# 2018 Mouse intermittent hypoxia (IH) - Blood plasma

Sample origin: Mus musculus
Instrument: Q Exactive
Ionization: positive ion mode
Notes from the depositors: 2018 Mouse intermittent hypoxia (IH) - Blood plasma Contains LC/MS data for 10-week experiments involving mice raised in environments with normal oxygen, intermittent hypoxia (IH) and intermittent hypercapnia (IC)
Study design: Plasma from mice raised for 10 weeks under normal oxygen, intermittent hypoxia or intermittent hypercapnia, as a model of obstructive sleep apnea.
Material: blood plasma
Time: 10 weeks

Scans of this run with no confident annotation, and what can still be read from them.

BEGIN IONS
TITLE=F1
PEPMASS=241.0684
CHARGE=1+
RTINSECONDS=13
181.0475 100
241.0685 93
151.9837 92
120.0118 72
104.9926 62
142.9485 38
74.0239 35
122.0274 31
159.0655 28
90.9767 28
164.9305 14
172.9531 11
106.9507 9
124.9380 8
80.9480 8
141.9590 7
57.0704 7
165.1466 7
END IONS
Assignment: [M+Na]+ of C9H14O6; best candidate, uncertain: triacetin, CC(=O)OCC(COC(C)=O)OC(C)=O. Some main peaks are unassigned, so the spectrum may be mixed.

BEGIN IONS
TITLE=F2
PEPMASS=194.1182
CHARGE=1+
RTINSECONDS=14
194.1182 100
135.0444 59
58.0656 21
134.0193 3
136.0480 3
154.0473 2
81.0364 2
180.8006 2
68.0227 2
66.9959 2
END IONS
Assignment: Ion formula probably C11H16NO2+. Estimated probability 0.74.
Assigned peaks: 58.0656 C3H8N+; 135.0444 C8H7O2+ loss of C3H9N; 194.1182 C11H16NO2+ (precursor)
Possible structures for C11H15NO2 [M+H]+ (probability): 1,3-Benzodioxolylbutanamine, CCC(N)Cc1ccc2c(c1)OCO2 (14%); other (86%)

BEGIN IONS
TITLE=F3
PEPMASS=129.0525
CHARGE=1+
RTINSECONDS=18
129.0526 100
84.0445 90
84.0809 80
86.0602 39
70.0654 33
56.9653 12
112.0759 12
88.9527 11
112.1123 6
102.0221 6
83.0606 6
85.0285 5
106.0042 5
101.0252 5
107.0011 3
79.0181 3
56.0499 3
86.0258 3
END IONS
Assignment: Small ions: 85.0285 C4H5O2+, 84.0445 C4H6NO+, 83.0606 C4H7N2+. Possible markers: 84.0445 (glutamate or glutamine fragment).

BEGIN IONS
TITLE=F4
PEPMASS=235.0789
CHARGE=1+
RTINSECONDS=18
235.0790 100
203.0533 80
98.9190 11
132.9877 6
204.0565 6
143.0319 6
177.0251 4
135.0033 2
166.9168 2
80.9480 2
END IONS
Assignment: Likely formula C7H16O7 ([M+Na]+, ion C7H16NaO7+). Estimated probability 0.87.
Assigned peaks: 143.0319 C4H8NaO4+ loss of C3H8O3; 203.0533 C6H12NaO6+ loss of CH4O; 235.0790 C7H16NaO7+ (precursor)
Possible structures for C7H16O7 [M+Na]+ (probability): 1-methoxyhexane-1,2,3,4,5,6-hexol, COC(O)C(O)C(O)C(O)C(O)CO (10%); COC(O)(CO)C(O)C(O)C(O)CO (in silico) (3%); other (87%)

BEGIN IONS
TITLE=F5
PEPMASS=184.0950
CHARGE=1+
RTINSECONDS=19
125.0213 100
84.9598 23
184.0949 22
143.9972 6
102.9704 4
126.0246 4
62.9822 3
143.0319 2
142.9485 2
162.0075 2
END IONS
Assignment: Likely formula C7H15NO3 ([M+Na]+, ion C7H15NNaO3+). Another ion of the same compound would help confirm this. Estimated probability 0.81.
Assigned peaks: 125.0213 C4H6NaO3+ loss of C3H9N; 184.0949 C7H15NNaO3+ (precursor)

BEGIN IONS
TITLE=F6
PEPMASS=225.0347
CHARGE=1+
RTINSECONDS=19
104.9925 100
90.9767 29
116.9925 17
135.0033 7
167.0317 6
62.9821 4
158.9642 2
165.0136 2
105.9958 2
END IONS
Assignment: Candidate ion formulas, none certain: C7H14O4PS+, score 0.31.

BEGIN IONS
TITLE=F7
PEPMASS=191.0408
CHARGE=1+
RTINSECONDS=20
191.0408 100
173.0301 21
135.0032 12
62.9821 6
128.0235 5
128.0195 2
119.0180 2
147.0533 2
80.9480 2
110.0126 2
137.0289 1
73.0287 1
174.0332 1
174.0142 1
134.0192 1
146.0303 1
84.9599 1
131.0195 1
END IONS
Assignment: Mass differences fit H2O to 173.0301.

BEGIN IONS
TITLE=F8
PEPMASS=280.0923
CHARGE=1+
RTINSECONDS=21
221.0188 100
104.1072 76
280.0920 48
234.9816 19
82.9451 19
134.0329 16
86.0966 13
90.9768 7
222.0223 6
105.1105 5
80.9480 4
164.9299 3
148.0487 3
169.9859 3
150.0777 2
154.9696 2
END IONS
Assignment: [M+Na]+ of C8H20NO6P, probably Glycero-3-phosphocholine, C[N+](C)(C)CCOP(=O)([O-])OCC(O)CO. Estimated probability 0.83.
Assigned peaks: 86.0966 C5H12N+; 104.1072 C5H14NO+ choline; 221.0188 C5H11NaO6P+ (*CCOP(=O)([O-])OCC(O)CO); 280.0920 C8H20NNaO6P+ (precursor)
Possible structures for C8H20NO6P [M+Na]+ (probability): Glycero-3-phosphocholine, C[N+](C)(C)CCOP(=O)([O-])OCC(O)CO (83%); beta-glycerylphosphocholine, C[N+](C)(C)CCOP(=O)([O-])OC(CO)CO (3%); other (14%)

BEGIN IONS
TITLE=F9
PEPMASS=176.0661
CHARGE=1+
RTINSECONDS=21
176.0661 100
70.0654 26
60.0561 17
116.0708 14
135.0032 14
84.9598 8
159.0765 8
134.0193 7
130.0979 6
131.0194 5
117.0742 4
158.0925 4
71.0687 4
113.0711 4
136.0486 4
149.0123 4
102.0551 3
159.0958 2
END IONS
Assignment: Mass differences fit C3H6 to 134.0193. Small ions: 113.0711 C5H9N2O+, 102.0551 C4H8NO2+.

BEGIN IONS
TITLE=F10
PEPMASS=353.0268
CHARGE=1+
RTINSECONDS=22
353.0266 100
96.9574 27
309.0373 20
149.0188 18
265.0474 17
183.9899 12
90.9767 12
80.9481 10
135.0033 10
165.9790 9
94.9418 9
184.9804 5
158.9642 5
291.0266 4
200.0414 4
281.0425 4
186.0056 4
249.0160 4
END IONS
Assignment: Reads as calcium adduct ion (CaC10H14N2O8Na+). Estimated probability 0.81.

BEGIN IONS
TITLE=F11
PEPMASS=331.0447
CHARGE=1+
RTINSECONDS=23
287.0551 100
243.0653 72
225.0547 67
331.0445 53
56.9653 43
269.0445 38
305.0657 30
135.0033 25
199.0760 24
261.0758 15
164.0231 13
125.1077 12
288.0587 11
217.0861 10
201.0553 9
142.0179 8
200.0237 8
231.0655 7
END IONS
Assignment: Mass differences fit CO2 to 287.0551. Small ions: 125.1077 C7H13N2+.

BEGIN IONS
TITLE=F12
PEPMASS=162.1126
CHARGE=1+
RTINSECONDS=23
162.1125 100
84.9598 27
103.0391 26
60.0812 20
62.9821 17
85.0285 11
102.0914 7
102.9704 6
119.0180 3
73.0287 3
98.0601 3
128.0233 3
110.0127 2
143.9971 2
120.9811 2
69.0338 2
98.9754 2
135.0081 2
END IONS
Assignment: Ion formula C7H16NO3+; adduct and structure open. Estimated probability 1.00.
Assigned peaks: 60.0812 C3H10N+; 69.0338 C4H5O+ loss of C3H11NO2; 73.0287 C3H5O2+ loss of C4H11NO; 85.0285 C4H5O2+ loss of C3H11NO; 98.0601 C5H8NO+ loss of C2H8O2; 102.0914 C5H12NO+ loss of C2H4O2; 103.0391 C4H7O3+ loss of C3H9N; 162.1125 C7H16NO3+ (precursor)

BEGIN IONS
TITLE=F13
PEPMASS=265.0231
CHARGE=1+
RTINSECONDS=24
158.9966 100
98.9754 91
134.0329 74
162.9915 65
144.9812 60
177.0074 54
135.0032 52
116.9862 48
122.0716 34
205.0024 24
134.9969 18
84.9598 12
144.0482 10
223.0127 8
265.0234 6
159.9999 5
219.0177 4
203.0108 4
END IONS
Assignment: Reads as calcium adduct ion (CaC7H13O8+). This scan alone may not settle the call. Estimated probability 0.90.

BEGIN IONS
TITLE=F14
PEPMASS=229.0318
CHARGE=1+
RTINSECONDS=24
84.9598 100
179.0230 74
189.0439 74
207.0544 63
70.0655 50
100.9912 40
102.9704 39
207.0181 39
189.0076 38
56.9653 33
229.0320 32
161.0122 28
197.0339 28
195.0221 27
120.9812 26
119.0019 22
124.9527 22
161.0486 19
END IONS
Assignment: No confident match or formula.

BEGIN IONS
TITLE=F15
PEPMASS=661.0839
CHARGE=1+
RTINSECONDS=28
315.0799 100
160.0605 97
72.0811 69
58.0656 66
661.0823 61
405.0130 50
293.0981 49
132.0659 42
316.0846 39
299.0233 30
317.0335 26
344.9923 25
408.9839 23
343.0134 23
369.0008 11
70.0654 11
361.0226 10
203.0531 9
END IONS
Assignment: Small ions: 132.0659 C5H10NO3+, 72.0811 C4H10N+, 70.0654 C4H8N+, 58.0656 C3H8N+.

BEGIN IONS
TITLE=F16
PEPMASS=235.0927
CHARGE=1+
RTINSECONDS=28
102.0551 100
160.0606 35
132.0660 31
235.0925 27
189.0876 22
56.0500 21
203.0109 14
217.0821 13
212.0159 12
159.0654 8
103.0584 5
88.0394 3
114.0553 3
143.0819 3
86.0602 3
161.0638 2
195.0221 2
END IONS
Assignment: [M+H]+ of C8H14N2O6, probably Ethylenediaminetriacetic acid, O=C(O)CNCCN(CC(=O)O)CC(=O)O. Estimated probability 0.70.
Assigned peaks: 56.0500 C3H6N+; 102.0551 C4H8NO2+ (*CCNCC(=O)O); 132.0660 C5H10NO3+; 159.0654 C7H11O4+ loss of CH4N2O2; 160.0606 C6H10NO4+ (*CCN(CC(=O)O)CC(=O)O); 189.0876 C7H13N2O4+ loss of CH2O2; 217.0821 C8H13N2O5+ loss of H2O; 235.0925 C8H15N2O6+ (precursor)
Possible structures for C8H14N2O6 [M+H]+ (probability): Ethylenediaminetriacetic acid, O=C(O)CNCCN(CC(=O)O)CC(=O)O (70%); other (30%)

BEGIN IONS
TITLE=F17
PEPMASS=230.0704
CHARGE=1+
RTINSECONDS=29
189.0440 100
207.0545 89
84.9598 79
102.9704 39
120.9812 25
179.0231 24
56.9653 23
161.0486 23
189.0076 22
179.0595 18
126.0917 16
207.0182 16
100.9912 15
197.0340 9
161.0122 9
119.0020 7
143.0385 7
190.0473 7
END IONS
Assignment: Reads as calcium adduct ion (CaC8H16NO4+). Estimated probability 0.73.

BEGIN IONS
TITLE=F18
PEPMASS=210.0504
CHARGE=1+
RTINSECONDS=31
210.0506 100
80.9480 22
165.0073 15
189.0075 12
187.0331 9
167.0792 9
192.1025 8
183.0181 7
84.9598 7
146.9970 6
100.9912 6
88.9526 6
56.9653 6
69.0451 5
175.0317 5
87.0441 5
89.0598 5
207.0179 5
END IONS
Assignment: Small ions: 89.0598 C4H9O2+, 87.0441 C4H7O2+, 69.0451 C3H5N2+. Possible markers: 89.0598 (polyethylene glycol unit).

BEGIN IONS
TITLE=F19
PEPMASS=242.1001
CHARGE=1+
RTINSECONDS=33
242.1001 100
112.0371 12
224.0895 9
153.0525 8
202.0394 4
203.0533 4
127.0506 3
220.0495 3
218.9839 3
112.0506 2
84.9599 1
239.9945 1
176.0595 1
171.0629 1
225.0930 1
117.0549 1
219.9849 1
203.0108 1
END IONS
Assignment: [M+Na]+ of C9H17NO5, probably pantothenic acid, CC(C)(CO)C(O)C(=O)NCCC(=O)O. Estimated probability 0.75.
Assigned peaks: 112.0371 C3H7NNaO2+; 117.0549 C5H9O3+; 153.0525 C6H10NaO3+ loss of C3H7NO2; 171.0629 C6H12NaO4+ loss of C3H5NO; 224.0895 C9H15NNaO4+ loss of H2O; 242.1001 C9H17NNaO5+ (precursor)
Possible structures for C9H17NO5 [M+Na]+ (probability): pantothenic acid, CC(C)(CO)C(O)C(=O)NCCC(=O)O (75%); CC(C)(CO)C(O)C(=O)OCCC(N)=O (3%); other (22%)

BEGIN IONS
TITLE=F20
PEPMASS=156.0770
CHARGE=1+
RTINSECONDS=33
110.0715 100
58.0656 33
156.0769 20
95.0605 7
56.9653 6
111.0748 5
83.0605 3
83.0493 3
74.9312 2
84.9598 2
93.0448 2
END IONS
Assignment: [M+H]+ of C6H9N3O2, probably histidine, NC(Cc1c[nH]cn1)C(=O)O. Class: Carboxylic acids and derivatives. Estimated probability 0.88.
Assigned peaks: 58.0656 C3H8N+ loss of C3H2N2O2; 95.0605 C5H7N2+ loss of CH3NO2; 110.0715 C5H8N3+ histidine immonium; 156.0769 C6H10N3O2+ (precursor)
Possible structures for C6H9N3O2 [M+H]+ (probability): histidine, NC(Cc1c[nH]cn1)C(=O)O (88%); other (12%)

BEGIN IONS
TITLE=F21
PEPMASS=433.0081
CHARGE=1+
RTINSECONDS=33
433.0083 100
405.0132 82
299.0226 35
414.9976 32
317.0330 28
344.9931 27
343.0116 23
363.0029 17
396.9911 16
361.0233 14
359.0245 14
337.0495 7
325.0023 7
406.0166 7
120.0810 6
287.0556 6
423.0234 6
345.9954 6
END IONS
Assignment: Mass differences fit H2O to 414.9976, CO to 405.0132. Small ions: 120.0810 C8H10N+. Candidate ion formulas, none certain: C19H14ClN2O4S2+, score 0.38.

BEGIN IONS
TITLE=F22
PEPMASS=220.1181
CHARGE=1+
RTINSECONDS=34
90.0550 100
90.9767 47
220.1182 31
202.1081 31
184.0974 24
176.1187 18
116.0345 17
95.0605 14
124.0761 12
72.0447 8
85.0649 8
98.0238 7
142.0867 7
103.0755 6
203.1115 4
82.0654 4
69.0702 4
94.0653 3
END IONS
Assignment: [M+H]+ of C9H17NO5, probably pantothenic acid, CC(C)(CO)C(O)C(=O)NCCC(=O)O. Estimated probability 0.84.
Assigned peaks: 72.0447 C3H6NO+; 85.0649 C5H9O+; 90.0550 C3H8NO2+; 98.0238 C4H4NO2+; 103.0755 C5H11O2+ (*C(O)C(C)(C)CO); 116.0345 C4H6NO3+ (*C(=O)NCCC(=O)O); 124.0761 C7H10NO+ loss of C2H8O4; 142.0867 C7H12NO2+ loss of C2H6O3; 184.0974 C9H14NO3+ loss of 2 H2O; 202.1081 C9H16NO4+ loss of H2O; 220.1182 C9H18NO5+ (precursor)
Possible structures for C9H17NO5 [M+H]+ (probability): pantothenic acid, CC(C)(CO)C(O)C(=O)NCCC(=O)O (84%); other (16%)

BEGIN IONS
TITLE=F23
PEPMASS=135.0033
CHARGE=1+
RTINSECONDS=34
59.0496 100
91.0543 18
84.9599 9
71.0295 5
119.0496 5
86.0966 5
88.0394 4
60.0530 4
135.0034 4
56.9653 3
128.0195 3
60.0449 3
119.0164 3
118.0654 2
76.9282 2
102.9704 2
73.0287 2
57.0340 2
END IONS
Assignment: No annotation.

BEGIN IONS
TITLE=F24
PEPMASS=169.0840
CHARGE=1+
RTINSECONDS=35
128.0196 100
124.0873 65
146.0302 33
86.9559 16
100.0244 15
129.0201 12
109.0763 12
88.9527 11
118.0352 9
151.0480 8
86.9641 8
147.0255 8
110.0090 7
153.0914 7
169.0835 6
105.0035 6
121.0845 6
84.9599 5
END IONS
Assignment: Small ions: 124.0873 C6H10N3+, 109.0763 C6H9N2+.

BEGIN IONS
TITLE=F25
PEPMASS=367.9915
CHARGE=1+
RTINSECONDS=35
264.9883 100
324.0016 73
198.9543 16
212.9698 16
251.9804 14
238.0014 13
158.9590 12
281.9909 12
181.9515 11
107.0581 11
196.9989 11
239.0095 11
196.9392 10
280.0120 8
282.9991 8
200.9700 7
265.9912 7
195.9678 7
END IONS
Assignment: Reads as iron adduct ion (FeC9H14NO11+). Estimated probability 0.80.
